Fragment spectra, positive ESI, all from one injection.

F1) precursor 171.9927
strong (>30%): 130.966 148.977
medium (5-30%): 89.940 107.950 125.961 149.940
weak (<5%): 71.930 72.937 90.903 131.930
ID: Likely inorganic or metal-containing ion. Eluted at 729 s.

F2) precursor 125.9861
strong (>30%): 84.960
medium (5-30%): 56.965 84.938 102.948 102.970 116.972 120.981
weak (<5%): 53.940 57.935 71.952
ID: Likely inorganic or metal-containing ion. Eluted at 730 s.

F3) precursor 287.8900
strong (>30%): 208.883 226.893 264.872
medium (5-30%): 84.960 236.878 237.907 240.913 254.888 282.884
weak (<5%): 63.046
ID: Likely inorganic or metal-containing ion. Eluted at 730 s.

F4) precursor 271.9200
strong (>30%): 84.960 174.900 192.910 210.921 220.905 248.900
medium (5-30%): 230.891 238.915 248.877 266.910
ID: Likely inorganic or metal-containing ion. Eluted at 730 s.

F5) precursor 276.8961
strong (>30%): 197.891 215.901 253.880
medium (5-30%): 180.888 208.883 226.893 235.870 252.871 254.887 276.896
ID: Likely inorganic or metal-containing ion. Eluted at 732 s.

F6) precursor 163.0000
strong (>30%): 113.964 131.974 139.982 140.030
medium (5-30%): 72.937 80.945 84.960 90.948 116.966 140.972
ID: Likely inorganic or metal-containing ion. Eluted at 734 s.

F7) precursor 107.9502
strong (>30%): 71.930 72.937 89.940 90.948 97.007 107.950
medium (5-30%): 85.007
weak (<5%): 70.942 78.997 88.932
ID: Likely inorganic or metal-containing ion. Eluted at 740 s.

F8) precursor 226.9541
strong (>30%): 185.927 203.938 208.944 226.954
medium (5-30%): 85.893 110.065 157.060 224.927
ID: Likely inorganic or metal-containing ion. Eluted at 743 s.

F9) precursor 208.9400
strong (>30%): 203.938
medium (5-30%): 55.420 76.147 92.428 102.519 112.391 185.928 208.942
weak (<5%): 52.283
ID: Likely inorganic or metal-containing ion. This scan alone may not settle the call. Eluted at 747 s.

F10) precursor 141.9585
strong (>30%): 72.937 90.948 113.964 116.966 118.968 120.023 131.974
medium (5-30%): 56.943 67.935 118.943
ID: Likely inorganic or metal-containing ion. Eluted at 750 s.

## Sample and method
Organism or sample type: Rattus
Acquired on: Q Exactive
Preparation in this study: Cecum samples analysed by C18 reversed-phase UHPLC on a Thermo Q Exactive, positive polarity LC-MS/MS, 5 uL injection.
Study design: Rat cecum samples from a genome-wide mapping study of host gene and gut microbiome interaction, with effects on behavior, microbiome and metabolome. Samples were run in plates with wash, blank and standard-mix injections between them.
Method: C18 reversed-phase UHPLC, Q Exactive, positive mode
Material: cecum
Project: SEED - Rat Cecum
MassIVE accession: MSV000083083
